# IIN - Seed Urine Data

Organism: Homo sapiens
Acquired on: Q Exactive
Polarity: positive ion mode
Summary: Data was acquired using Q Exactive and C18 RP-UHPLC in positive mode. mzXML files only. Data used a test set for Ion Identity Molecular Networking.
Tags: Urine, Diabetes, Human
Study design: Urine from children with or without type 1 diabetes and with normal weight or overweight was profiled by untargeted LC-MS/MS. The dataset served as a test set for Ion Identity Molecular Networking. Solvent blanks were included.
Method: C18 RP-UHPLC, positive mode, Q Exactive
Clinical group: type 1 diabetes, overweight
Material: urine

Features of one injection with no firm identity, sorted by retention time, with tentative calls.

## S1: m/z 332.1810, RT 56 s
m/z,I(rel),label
72.0810,48,C4H10N+
109.0760,4,
114.0662,14,C4H8N3O+
118.0862,7,C5H12NO2+
128.0705,4,
141.0114,12,
141.1022,10,C7H13N2O+
167.0817,7,C8H11N2O2+
169.0066,18,
170.0808,5,C8H12NO3+
187.1076,100,C8H15N2O3+
188.1113,4,
194.0931,3,
201.0327,11,
215.1026,16,C9H15N2O4+
245.0323,3,
What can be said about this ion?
[M+H]+ of C14H25N3O6; a weak lead is Asp-Val-Val, CC(C)C(NC(=O)C(NC(=O)C(N)CC(=O)O)C(C)C)C(=O)O or something close to it.
Ranked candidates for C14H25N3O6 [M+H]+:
  Asp-Val-Val, CC(C)C(NC(=O)C(NC(=O)C(N)CC(=O)O)C(C)C)C(=O)O: 0.16
  Val-Asp-Val, CC(C)C(N)C(=O)NC(CC(=O)O)C(=O)NC(C(=O)O)C(C)C: 0.03
  something else: 0.81

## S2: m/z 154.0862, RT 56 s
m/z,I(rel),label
70.0654,30,C4H8N+
79.0543,40,C6H7+
80.0496,29,C5H6N+
81.0699,50,C6H9+
83.0492,21,C5H7O+
93.0699,34,C7H9+
95.0491,23,C6H7O+
107.0492,29,C7H7O+
107.0602,23,
107.0854,24,
108.0442,32,C6H6NO+
108.0807,33,C7H10N+
109.0648,53,C7H9O+
109.0760,28,
110.0600,71,C6H8NO+
111.0441,26,C6H7O2+
112.0755,25,C6H10NO+
113.9637,39,
122.0237,21,
125.0708,75,
126.0550,73,C6H8NO2+
126.0914,35,C7H12NO+
127.0865,24,
131.9742,20,
136.0395,54,
136.0757,66,C8H10NO+
137.0594,25,C8H9O2+
154.0860,100,precursor
What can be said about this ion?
Ion formula C8H12NO2+; adduct and structure open. May be an in-source fragment.

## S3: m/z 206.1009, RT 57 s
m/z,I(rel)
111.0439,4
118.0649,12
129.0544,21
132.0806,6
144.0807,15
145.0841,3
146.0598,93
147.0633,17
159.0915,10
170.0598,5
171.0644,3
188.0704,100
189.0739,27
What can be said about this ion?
[M+H]+ of C11H12N2O2, probably Tryptophan, NC(Cc1c[nH]c2ccccc12)C(=O)O. Likely class: Indoles and derivatives. The selected precursor is its M+1 isotope peak.

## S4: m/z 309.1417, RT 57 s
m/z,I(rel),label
60.0811,3,C3H10N+
61.0400,4,
84.0808,6,C5H10N+
85.0285,11,C4H5O2+
93.0697,3,C7H9+
100.1121,5,C6H14N+
107.0857,1,C8H11+
114.0660,4,
120.0806,5,C8H10N+
121.0760,4,C7H9N2+
123.0530,8,C4H8N2NaO+
128.0701,1,C6H10NO2+
134.0603,3,C8H8NO+
149.0709,28,C8H9N2O+
151.0481,6,C5H8N2NaO2+
152.0321,8,C5H7NNaO3+
162.1125,5,C7H16NO3+
166.0867,2,C9H12NO2+
167.0814,10,C8H11N2O2+
169.0585,9,C5H10N2NaO3+
181.0833,6,C8H14NaO3+
181.0979,1,
207.1137,3,
251.1028,7,
264.1203,7,C12H19NNaO4+
292.1152,20,C13H19NNaO5+
293.1176,1,
309.1413,100,precursor
What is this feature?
C13H22N2NaO5+; most likely C13H22N2O5 as [M+Na]+. No structure assigned.

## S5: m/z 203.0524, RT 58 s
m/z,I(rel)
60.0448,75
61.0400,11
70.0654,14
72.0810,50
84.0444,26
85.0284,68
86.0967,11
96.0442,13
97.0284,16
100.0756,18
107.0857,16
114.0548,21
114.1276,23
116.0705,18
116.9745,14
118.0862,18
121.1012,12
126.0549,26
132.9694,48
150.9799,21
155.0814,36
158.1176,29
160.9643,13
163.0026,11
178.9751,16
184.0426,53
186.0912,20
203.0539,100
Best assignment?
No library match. Formula: undetermined. Fragments with one fitting formula: 126.0549 C6H8NO2+, 96.0442 C5H6NO+, 84.0444 C4H6NO+, 60.0448 C2H6NO+.

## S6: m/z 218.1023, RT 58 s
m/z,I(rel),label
55.0183,5,C3H3O+
55.0547,7,C4H7+
61.0401,12,
68.0498,55,C4H6N+
72.0810,100,C4H10N+
73.0287,5,C3H5O2+
85.0285,17,C4H5O2+
86.0965,8,C5H12N+
95.0490,5,C6H7O+
100.0392,17,C4H6NO2+
101.0233,42,C4H5O3+
116.0528,14,
118.0862,17,C5H12NO2+
122.0268,5,
130.0498,5,C5H8NO3+
137.0597,11,C8H9O2+
147.0910,6,
154.0862,52,C8H12NO2+
154.1225,25,
158.0813,5,C7H12NO3+
171.0918,5,
172.0968,36,C8H14NO3+
172.1333,12,
175.1230,9,
176.0706,10,
177.9667,6,
200.0916,16,C9H14NO4+
200.1283,24,
Which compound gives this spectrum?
Tentatively 2-(3-carboxypropanoylamino)-3-methylbutanoic acid, CC(C)C(NC(=O)CCC(=O)O)C(=O)O (C9H15NO5, [M+H]+). Likely class: Carboxylic acids and derivatives.
Ranked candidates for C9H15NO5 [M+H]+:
  2-(3-carboxypropanoylamino)-3-methylbutanoic acid, CC(C)C(NC(=O)CCC(=O)O)C(=O)O: 0.67
  N-(3-carboxypropanoyl)-norvaline, CCCC(NC(=O)CCC(=O)O)C(=O)O: 0.04
  something else: 0.29

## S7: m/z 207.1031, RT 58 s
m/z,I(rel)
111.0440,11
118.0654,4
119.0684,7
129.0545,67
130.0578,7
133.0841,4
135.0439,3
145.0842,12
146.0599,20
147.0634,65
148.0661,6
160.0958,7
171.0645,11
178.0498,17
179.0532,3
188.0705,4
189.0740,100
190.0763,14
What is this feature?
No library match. Formula: undetermined. Fragments with one fitting formula: 129.0545 C6H9O3+, 111.0440 C6H7O2+.

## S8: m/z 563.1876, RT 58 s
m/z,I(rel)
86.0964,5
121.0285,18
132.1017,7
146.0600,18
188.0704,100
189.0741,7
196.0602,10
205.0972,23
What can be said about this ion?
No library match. Formula: undetermined. Fragments with one fitting formula: 132.1017 C6H14NO2+.

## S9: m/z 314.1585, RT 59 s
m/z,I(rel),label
60.0812,10,C3H10N+
79.0543,7,C6H7+
85.0285,100,C4H5O2+
107.0491,13,C7H7O+
114.0662,3,
125.0597,7,C7H9O2+
135.0438,12,C8H7O2+
139.0865,10,
144.1028,4,
149.0596,4,
153.0546,17,C8H9O3+
154.0858,5,C8H12NO2+
209.0809,12,C11H13O4+
255.0858,11,C12H15O6+
314.1593,46,precursor
Annotation?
C15H24NO6+; most likely C15H23NO6 as [M+H]+. No structure assigned. Likely class: Fatty Acyls.

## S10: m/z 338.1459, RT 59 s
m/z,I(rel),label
81.0700,13,C6H9+
85.0648,20,C5H9O+
109.0648,15,C7H9O+
114.0661,6,
120.0807,18,
127.0500,3,
127.0753,100,C7H11O2+
128.0784,3,
141.0183,4,C6H5O4+
162.0549,18,C9H8NO2+
166.0862,9,C9H12NO2+
235.1079,6,
Identity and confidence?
C13H24NO9+; most likely C13H20O9 as [M+NH4]+. No structure assigned.

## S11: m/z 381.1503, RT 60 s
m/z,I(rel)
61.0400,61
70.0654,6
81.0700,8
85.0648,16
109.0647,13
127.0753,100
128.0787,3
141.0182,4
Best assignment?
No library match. Tentative formulas, best first: C14H25N2O10+, score 0.66. If right, neutral C14H24N2O10, [M+H]+. Under C14H25N2O10+: fragments: 141.0182 C6H5O4+, 127.0753 C7H11O2+, 109.0647 C7H9O+, 85.0648 C5H9O+, 81.0700 C6H9+, 70.0654 C4H8N+.

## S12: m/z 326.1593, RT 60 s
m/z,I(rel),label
60.0812,18,C3H10N+
61.0401,4,
70.0654,5,C4H8N+
72.0810,10,C4H10N+
85.0284,100,C4H5O2+
98.9754,4,
114.0659,10,
120.0804,4,
123.0442,4,
131.0491,5,C9H7O+
132.0443,91,C8H6NO+
133.0474,5,
137.0597,11,C8H9O2+
141.0182,6,C6H5O4+
144.1018,5,C7H14NO2+
144.9812,3,
150.0550,6,C8H8NO2+
151.0388,16,C8H7O3+
158.9965,4,
162.9915,3,
165.0546,86,C9H9O3+
166.0580,5,
177.0060,4,
183.0654,7,C9H11O4+
194.1040,5,
213.1238,4,
267.0851,8,C13H15O6+
326.1598,70,precursor
Annotation?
C16H24NO6+; most likely C16H23NO6 as [M+H]+. No structure assigned.

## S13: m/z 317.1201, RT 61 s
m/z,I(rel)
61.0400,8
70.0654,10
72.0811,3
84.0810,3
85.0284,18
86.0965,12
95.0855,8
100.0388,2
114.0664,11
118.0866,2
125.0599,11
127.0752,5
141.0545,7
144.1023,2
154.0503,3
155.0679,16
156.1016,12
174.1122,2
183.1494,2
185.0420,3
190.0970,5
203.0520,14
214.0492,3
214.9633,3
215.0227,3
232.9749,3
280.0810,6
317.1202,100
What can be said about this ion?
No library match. Formula: undetermined. Mass differences fit C6H10O5 to 155.0679. Fragments with one fitting formula: 174.1122 C8H16NO3+, 156.1016 C8H14NO2+, 141.0545 C7H9O3+, 127.0752 C7H11O2+, 125.0599 C7H9O2+, 100.0388 C4H6NO2+, 95.0855 C7H11+, 86.0965 C5H12N+, 85.0284 C4H5O2+, 84.0810 C5H10N+, 72.0811 C4H10N+, 70.0654 C4H8N+.

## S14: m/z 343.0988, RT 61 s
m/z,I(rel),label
85.0284,10,C4H5O2+
85.0646,3,
86.0963,4,
114.0661,7,
127.0751,3,
132.0443,8,
139.0865,11,
149.0573,5,C7H10NaO2+
162.0759,5,
167.0680,100,C7H12NaO3+
168.0715,3,
343.0998,13,precursor
What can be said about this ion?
C13H20NaO9+; most likely C13H20O9 as [M+Na]+. No structure assigned.

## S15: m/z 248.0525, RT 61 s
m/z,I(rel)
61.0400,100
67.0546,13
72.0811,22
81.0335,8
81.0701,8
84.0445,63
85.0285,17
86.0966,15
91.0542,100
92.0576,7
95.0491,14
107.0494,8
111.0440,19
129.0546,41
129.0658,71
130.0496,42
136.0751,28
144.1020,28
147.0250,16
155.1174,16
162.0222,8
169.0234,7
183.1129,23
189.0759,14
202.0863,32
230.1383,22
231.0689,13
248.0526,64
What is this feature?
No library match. Formula: undetermined. Fragments with one fitting formula: 130.0496 C5H8NO3+, 129.0658 C5H9N2O2+, 129.0546 C6H9O3+, 111.0440 C6H7O2+, 107.0494 C7H7O+, 95.0491 C6H7O+, 91.0542 C7H7+, 85.0285 C4H5O2+, 84.0445 C4H6NO+, 81.0701 C6H9+, 81.0335 C5H5O+, 67.0546 C5H7+.

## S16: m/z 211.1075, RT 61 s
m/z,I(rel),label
68.0497,1,
70.0654,29,C4H8N+
81.0336,2,C5H5O+
86.0601,13,C4H8NO+
98.0600,5,C5H8NO+
105.0334,2,C7H5O+
111.0441,1,
114.0549,8,C5H8NO2+
140.0341,2,C6H6NO3+
150.9353,2,
152.0705,2,C8H10NO2+
164.0821,2,
165.1024,1,
168.9461,5,
169.0611,1,C7H9N2O3+
180.0641,3,
194.0943,2,
197.0557,2,
211.1077,100,precursor
What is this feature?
[M+H]+ of C10H14N2O3; a weak lead is Cyclic-Pro-hyp, O=C1C2CC(O)CN2C(=O)C2CCCN12 or something close to it. Likely class: Carboxylic acids and derivatives.
Ranked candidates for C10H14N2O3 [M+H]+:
  Cyclic-Pro-hyp, O=C1C2CC(O)CN2C(=O)C2CCCN12: 0.59
  something else: 0.41

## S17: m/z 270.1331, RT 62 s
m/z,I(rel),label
60.0812,5,C3H10N+
61.0400,10,
84.0441,4,
84.0809,4,
85.0284,100,C4H5O2+
95.0852,4,
109.0282,8,C6H5O2+
127.0389,41,C6H7O3+
130.0498,12,C5H8NO3+
131.0488,4,
144.1015,3,
151.0390,7,C8H7O3+
164.1072,5,C10H14NO+
183.1129,9,
211.0601,25,C10H11O5+
211.1077,10,
270.1326,29,precursor
What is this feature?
C13H20NO5+; most likely C13H19NO5 as [M+H]+. No structure assigned.

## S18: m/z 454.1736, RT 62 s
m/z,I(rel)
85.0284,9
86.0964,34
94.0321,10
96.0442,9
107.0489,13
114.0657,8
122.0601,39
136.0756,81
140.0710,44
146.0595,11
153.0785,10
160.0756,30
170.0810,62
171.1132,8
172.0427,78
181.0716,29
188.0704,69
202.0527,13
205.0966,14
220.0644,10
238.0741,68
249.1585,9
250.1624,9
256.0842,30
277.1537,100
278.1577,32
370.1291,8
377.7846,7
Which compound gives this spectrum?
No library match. Formula: undetermined. Fragments with one fitting formula: 171.1132 C8H15N2O2+, 170.0810 C8H12NO3+, 140.0710 C7H10NO2+, 136.0756 C8H10NO+, 122.0601 C7H8NO+, 114.0657 C4H8N3O+, 107.0489 C7H7O+, 96.0442 C5H6NO+, 86.0964 C5H12N+, 85.0284 C4H5O2+.

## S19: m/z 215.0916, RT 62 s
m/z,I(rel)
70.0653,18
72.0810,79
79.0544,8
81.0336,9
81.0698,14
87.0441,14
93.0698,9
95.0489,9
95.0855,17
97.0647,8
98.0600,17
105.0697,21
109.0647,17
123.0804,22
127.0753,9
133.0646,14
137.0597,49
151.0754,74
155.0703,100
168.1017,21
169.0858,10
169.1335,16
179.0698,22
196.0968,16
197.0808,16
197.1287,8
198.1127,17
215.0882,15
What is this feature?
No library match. Formula: undetermined. Mass differences fit H2O to 197.0808, 2 H2O to 179.0698, C2H4O2 to 155.0703, CH2O2 + H2O to 151.0754. Fragments with one fitting formula: 155.0703 C8H11O3+, 127.0753 C7H11O2+, 123.0804 C8H11O+, 109.0647 C7H9O+, 105.0697 C8H9+, 98.0600 C5H8NO+, 97.0647 C6H9O+, 95.0855 C7H11+, 95.0489 C6H7O+, 93.0698 C7H9+, 87.0441 C4H7O2+, 81.0698 C6H9+, 81.0336 C5H5O+, 79.0544 C6H7+, 72.0810 C4H10N+, 70.0653 C4H8N+.
